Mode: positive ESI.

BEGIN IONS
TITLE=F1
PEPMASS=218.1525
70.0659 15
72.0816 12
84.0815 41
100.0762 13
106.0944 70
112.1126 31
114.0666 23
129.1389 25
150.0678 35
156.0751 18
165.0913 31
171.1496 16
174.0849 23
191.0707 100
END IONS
Low-mass fragments fit 112.1126 C7H14N+, 84.0815 C5H10N+, 72.0816 C4H10N+, 70.0659 C4H8N+. Often a marker: 84.0815 (lysine or pipecolate immonium); isomers are possible. Eluted at 8.3 min.

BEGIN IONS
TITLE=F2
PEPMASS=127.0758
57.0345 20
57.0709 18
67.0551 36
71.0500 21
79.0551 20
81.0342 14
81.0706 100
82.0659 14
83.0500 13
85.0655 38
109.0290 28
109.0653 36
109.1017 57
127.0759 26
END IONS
Ion C7H11O2+, likely [M+H]+ of C7H10O2; structure open. Confidence 0.88. Eluted at 8.3 min.
Assigned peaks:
127.0759: C7H11O2+ (precursor)
109.0653: C7H9O+ loss of H2O
85.0655: C5H9O+ loss of C2H2O
83.0500: C5H7O+ loss of C2H4O
81.0706: C6H9+ loss of CH2O2
81.0342: C5H5O+ loss of C2H6O
79.0551: C6H7+ loss of CH4O2
71.0500: C4H7O+ loss of C3H4O
67.0551: C5H7+ loss of C2H4O2
57.0709: C4H9+ loss of C3H2O2
57.0345: C3H5O+ loss of C4H6O

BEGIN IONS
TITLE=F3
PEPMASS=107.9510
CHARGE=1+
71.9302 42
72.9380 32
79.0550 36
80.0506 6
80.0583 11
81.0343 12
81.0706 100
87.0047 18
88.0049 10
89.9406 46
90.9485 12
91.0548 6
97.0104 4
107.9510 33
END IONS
Probably not a sample metabolite as such: iron adduct ion, FeH4O3+. Confidence 0.97. Eluted at 8.3 min.

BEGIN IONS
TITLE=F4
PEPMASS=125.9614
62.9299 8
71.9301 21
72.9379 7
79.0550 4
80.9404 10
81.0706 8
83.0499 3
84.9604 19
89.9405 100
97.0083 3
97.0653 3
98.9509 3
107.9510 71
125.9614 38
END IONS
Reads as inorganic or metal-containing ion. Confidence 0.80. Eluted at 8.3 min.

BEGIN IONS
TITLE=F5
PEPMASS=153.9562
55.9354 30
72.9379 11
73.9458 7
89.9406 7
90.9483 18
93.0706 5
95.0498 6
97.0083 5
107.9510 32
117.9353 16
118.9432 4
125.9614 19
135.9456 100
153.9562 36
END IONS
Reads as inorganic or metal-containing ion. Confidence 0.80. Eluted at 8.3 min.

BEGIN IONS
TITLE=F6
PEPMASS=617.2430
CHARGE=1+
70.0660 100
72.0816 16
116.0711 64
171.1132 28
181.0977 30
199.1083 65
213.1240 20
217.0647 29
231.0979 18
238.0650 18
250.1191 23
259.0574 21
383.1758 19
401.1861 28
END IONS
Low-mass fragments fit 116.0711 C5H10NO2+, 72.0816 C4H10N+, 70.0660 C4H8N+. Often a marker: 70.0660 (proline immonium); isomers are possible. Eluted at 8.3 min.

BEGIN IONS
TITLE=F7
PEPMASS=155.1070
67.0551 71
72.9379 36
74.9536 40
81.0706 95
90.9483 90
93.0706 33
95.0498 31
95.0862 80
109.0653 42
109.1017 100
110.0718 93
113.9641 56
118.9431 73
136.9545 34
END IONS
Ion C9H15O2+, likely [M+H]+ of C9H14O2; structure open. Confidence 0.85. Eluted at 8.3 min.
Assigned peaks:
109.1017: C8H13+ loss of CH2O2
109.0653: C7H9O+ loss of C2H6O
95.0862: C7H11+ loss of C2H4O2
95.0498: C6H7O+ loss of C3H8O
93.0706: C7H9+ loss of C2H6O2
81.0706: C6H9+ loss of C3H6O2
67.0551: C5H7+ loss of C4H8O2

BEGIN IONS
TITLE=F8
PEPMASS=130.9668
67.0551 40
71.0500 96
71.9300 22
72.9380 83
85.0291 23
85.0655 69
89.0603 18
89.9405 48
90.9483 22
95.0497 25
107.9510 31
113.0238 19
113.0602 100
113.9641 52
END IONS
No annotation. Eluted at 8.4 min.

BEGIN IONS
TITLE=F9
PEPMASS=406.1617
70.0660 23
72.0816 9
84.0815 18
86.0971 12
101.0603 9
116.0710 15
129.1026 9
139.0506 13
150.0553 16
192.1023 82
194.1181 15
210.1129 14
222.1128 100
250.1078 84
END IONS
Formula candidates: C19H24N3O7+ 0.89. The first would be C19H23N3O7 as [M+H]+. Assuming C19H24N3O7+: main product ions: 250.1078 C13H16NO4+, 222.1128 C12H16NO3+, 210.1129 C11H16NO3+, 194.1181 C11H16NO2+, 192.1023 C11H14NO2+, 150.0553 C8H8NO2+, 139.0506 C6H7N2O2+, 129.1026 C6H13N2O+, 116.0710 C5H10NO2+, 101.0603 C5H9O2+, 86.0971 C5H12N+, 84.0815 C5H10N+, 72.0816 C4H10N+, 70.0660 C4H8N+. Eluted at 8.4 min.

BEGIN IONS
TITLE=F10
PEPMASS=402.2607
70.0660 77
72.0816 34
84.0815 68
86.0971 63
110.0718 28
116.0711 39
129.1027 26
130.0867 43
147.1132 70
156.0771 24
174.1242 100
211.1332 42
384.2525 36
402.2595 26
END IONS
Ion C19H36N3O6+, likely [M+H]+ of C19H35N3O6; structure open. Confidence 0.84. Eluted at 8.4 min.
Assigned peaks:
402.2595: C19H36N3O6+ (precursor)
384.2525: C19H34N3O5+ loss of H2O
211.1332: C12H19O3+
174.1242: C7H16N3O2+
156.0771: C6H10N3O2+
147.1132: C6H15N2O2+
130.0867: C6H12NO2+
129.1027: C6H13N2O+
116.0711: C5H10NO2+
110.0718: C5H8N3+
86.0971: C5H12N+
84.0815: C5H10N+
72.0816: C4H10N+
70.0660: C4H8N+

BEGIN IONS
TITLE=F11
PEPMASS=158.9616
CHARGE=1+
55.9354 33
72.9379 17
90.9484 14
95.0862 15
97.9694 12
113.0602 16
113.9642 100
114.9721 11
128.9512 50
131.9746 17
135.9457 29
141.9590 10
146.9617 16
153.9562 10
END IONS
Reads as inorganic or metal-containing ion. Confidence 0.80. Eluted at 8.4 min.

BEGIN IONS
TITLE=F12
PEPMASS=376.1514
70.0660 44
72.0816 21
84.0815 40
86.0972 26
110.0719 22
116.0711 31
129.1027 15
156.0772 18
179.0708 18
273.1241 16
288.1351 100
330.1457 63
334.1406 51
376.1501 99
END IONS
Ion C18H22N3O6+, likely [M+H]+ of C18H21N3O6; structure open. Class: Carboxylic acids and derivatives. Confidence 0.86. Eluted at 8.4 min.
Assigned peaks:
376.1501: C18H22N3O6+ (precursor)
334.1406: C16H20N3O5+ loss of C2H2O
330.1457: C17H20N3O4+ loss of CH2O2
288.1351: C15H18N3O3+ loss of C3H4O3
273.1241: C15H17N2O3+
179.0708: C10H11O3+
156.0772: C6H10N3O2+
129.1027: C6H13N2O+
116.0711: C5H10NO2+
110.0719: C5H8N3+
86.0972: C5H12N+
84.0815: C5H10N+
72.0816: C4H10N+
70.0660: C4H8N+

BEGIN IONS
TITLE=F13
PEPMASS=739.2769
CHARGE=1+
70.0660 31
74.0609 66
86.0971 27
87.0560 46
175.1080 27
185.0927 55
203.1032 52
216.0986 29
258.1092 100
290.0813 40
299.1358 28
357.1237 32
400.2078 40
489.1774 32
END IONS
Ion C27H47N8O12S2+, likely [M+H]+ of C27H46N8O12S2; structure open. Confidence 0.72. Eluted at 8.4 min.
Assigned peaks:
216.0986: C8H14N3O4+
203.1032: C8H15N2O4+
175.1080: C7H15N2O3+
87.0560: C3H7N2O+
86.0971: C5H12N+
74.0609: C3H8NO+
70.0660: C4H8N+

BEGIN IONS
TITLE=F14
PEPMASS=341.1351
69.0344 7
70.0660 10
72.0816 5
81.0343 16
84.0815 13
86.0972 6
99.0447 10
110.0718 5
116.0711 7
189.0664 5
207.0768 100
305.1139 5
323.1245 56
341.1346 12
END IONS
Ion formula probably C15H21N2O7+. Confidence 0.57. Eluted at 8.4 min.
Structure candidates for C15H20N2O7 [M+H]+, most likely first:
Cc1cc2[nH]c(=O)c(=O)n(CC(O)C(O)C(O)CO)c2cc1CO (in silico) (0.12)
something else (0.88)
Assigned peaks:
341.1346: C15H21N2O7+ (precursor)
323.1245: C15H19N2O6+ loss of H2O
305.1139: C15H17N2O5+ loss of 2 H2O
207.0768: C10H11N2O3+
189.0664: C10H9N2O2+
116.0711: C5H10NO2+
99.0447: C5H7O2+
86.0972: C5H12N+
84.0815: C5H10N+
81.0343: C5H5O+
72.0816: C4H10N+
70.0660: C4H8N+
69.0344: C4H5O+

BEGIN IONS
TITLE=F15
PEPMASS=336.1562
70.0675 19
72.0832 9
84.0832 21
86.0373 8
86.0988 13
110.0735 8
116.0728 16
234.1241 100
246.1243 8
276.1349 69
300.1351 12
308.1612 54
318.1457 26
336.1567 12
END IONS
Ion C16H22N3O5+, likely [M+H]+ of C16H21N3O5; structure open. Confidence 0.78. Eluted at 8.4 min.
Assigned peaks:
336.1567: C16H22N3O5+ (precursor)
318.1457: C16H20N3O4+ loss of H2O
308.1612: C15H22N3O4+ loss of CO
300.1351: C16H18N3O3+ loss of 2 H2O
276.1349: C14H18N3O3+ loss of C2H4O2
246.1243: C13H16N3O2+ loss of C3H6O3
234.1241: C12H16N3O2+

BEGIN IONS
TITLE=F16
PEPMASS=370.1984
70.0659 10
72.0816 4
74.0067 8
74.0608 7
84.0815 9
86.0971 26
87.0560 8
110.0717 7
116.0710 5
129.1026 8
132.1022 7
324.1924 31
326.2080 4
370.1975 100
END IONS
Ion formula probably C17H28N3O6+. This ion alone may not settle the call. Confidence 0.73. Eluted at 8.4 min.
Assigned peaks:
370.1975: C17H28N3O6+ (precursor)
326.2080: C16H28N3O4+ loss of CO2
324.1924: C16H26N3O4+ loss of CH2O2
132.1022: C6H14NO2+
129.1026: C6H13N2O+
116.0710: C5H10NO2+
110.0717: C5H8N3+
87.0560: C3H7N2O+
86.0971: C5H12N+
84.0815: C5H10N+
74.0608: C3H8NO+
72.0816: C4H10N+
70.0659: C4H8N+

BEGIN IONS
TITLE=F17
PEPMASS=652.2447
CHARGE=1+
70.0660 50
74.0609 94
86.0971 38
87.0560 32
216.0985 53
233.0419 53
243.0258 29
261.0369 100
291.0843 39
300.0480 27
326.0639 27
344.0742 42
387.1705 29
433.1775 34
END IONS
Low-mass fragments fit 87.0560 C3H7N2O+, 86.0971 C5H12N+, 74.0609 C3H8NO+, 70.0660 C4H8N+. Often a marker: 70.0660 (proline immonium); isomers are possible. Eluted at 8.4 min.

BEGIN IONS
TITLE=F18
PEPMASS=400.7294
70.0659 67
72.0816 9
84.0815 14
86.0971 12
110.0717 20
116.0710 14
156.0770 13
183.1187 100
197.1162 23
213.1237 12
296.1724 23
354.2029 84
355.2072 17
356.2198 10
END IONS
Low-mass fragments fit 156.0770 C6H10N3O2+, 116.0710 C5H10NO2+, 86.0971 C5H12N+, 84.0815 C5H10N+, 72.0816 C4H10N+, 70.0659 C4H8N+. Often a marker: 70.0659 (proline immonium); isomers are possible. Eluted at 8.4 min.

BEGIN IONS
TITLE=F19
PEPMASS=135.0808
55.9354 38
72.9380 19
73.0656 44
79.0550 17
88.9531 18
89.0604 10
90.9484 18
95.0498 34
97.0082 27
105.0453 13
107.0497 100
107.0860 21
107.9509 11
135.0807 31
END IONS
The ion is C9H11O+. Eluted at 8.4 min.

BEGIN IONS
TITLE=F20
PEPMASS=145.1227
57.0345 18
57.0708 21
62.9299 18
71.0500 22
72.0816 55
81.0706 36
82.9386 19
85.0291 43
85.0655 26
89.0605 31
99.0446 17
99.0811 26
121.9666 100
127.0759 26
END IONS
Ion C8H17O2+, likely [M+H]+ of C8H16O2; structure open. Some main peaks are unassigned, so the spectrum may be mixed. Eluted at 8.4 min.

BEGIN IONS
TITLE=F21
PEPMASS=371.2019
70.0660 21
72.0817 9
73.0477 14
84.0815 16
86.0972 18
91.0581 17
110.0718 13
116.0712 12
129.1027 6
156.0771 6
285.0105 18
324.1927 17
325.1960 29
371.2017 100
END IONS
Neutral losses: CH2O2 to 325.1960. Low-mass fragments fit 156.0771 C6H10N3O2+, 116.0712 C5H10NO2+, 86.0972 C5H12N+, 84.0815 C5H10N+, 72.0817 C4H10N+, 70.0660 C4H8N+. Often a marker: 86.0972 (leucine or isoleucine immonium), 84.0815 (lysine or pipecolate immonium), 70.0660 (proline immonium); isomers are possible. Eluted at 8.4 min.

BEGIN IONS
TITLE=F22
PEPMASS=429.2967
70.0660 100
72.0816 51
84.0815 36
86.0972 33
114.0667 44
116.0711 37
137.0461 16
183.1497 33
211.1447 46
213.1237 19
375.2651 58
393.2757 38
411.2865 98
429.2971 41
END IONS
Ion C22H41N2O6+, likely [M+H]+ of C22H40N2O6; structure open. Confidence 0.77. Eluted at 8.4 min.
Assigned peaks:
429.2971: C22H41N2O6+ (precursor)
411.2865: C22H39N2O5+ loss of H2O
393.2757: C22H37N2O4+ loss of 2 H2O
375.2651: C22H35N2O3+ loss of 3 H2O
213.1237: C10H17N2O3+
211.1447: C11H19N2O2+
183.1497: C10H19N2O+
116.0711: C5H10NO2+
86.0972: C5H12N+
84.0815: C5H10N+
72.0816: C4H10N+
70.0660: C4H8N+

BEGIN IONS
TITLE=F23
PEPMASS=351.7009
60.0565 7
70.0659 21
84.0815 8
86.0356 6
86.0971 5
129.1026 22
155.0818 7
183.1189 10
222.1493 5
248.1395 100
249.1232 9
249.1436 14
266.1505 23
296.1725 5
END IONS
Low-mass fragments fit 84.0815 C5H10N+, 70.0659 C4H8N+. Often a marker: 70.0659 (proline immonium); isomers are possible. Eluted at 8.5 min.

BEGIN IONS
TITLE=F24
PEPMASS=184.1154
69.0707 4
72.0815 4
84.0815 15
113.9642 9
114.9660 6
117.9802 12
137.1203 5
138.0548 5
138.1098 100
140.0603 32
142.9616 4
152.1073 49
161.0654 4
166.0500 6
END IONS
Neutral losses: CH2O2 to 138.1098. Low-mass fragments fit 84.0815 C5H10N+. Often a marker: 84.0815 (lysine or pipecolate immonium); isomers are possible. Eluted at 8.5 min.

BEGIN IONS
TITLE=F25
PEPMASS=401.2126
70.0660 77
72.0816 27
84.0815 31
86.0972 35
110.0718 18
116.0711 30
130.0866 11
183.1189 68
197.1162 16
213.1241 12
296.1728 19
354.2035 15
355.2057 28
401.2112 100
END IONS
Low-mass fragments fit 116.0711 C5H10NO2+, 86.0972 C5H12N+, 84.0815 C5H10N+, 72.0816 C4H10N+, 70.0660 C4H8N+. Often a marker: 86.0972 (leucine or isoleucine immonium), 84.0815 (lysine or pipecolate immonium), 70.0660 (proline immonium); isomers are possible. Eluted at 8.5 min.

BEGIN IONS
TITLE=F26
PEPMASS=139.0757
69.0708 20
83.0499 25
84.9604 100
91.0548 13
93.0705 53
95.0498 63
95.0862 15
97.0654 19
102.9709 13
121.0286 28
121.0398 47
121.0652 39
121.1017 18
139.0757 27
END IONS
Ion C8H11O2+, likely [M+H]+ of C8H10O2; structure open. Confidence 0.76. Eluted at 8.5 min.
Structure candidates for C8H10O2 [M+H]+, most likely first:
2-Phenoxyethanol, OCCOc1ccccc1 (0.12)
4-Hydroxyphenylethanol, OCCc1ccc(O)cc1 (0.08)
something else (0.80)
Assigned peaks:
139.0757: C8H11O2+ (precursor)
121.0652: C8H9O+ loss of H2O
97.0654: C6H9O+ loss of C2H2O
95.0862: C7H11+ loss of CO2
95.0498: C6H7O+ loss of C2H4O
93.0705: C7H9+ loss of CH2O2
91.0548: C7H7+ loss of CH4O2
83.0499: C5H7O+ loss of C3H4O
69.0708: C5H9+ loss of C3H2O2

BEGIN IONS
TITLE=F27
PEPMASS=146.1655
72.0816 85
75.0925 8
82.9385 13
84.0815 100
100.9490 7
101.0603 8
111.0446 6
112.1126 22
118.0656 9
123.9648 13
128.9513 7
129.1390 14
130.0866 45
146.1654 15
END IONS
The ion is C7H20N3+. Some main peaks are unassigned, so the spectrum may be mixed. Eluted at 8.5 min.

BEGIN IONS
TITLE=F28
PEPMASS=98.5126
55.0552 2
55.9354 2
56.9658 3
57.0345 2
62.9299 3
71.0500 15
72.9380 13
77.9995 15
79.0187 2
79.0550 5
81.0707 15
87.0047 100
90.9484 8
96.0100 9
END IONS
No confident match or formula. Eluted at 8.5 min.

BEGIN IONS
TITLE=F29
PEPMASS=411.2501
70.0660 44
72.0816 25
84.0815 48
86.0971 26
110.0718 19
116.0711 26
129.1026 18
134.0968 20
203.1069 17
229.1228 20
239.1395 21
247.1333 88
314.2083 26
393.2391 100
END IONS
Neutral losses: H2O to 393.2391. Low-mass fragments fit 134.0968 C9H12N+, 116.0711 C5H10NO2+, 86.0971 C5H12N+, 84.0815 C5H10N+, 72.0816 C4H10N+, 70.0660 C4H8N+. Often a marker: 86.0971 (leucine or isoleucine immonium), 84.0815 (lysine or pipecolate immonium), 70.0660 (proline immonium); isomers are possible. Eluted at 8.5 min.

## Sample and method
Organism: Mus musculus
MS platform: Q-Exactive
Preparation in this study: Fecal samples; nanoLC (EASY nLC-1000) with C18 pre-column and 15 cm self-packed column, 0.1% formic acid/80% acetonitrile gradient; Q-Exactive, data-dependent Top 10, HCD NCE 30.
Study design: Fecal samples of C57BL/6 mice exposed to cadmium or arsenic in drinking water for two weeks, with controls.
Medium: drinking water
Strain: C57BL/6
Time: 2 weeks exposure
Method: nanoLC Q-Exactive positive DDA
Material: feces
Study: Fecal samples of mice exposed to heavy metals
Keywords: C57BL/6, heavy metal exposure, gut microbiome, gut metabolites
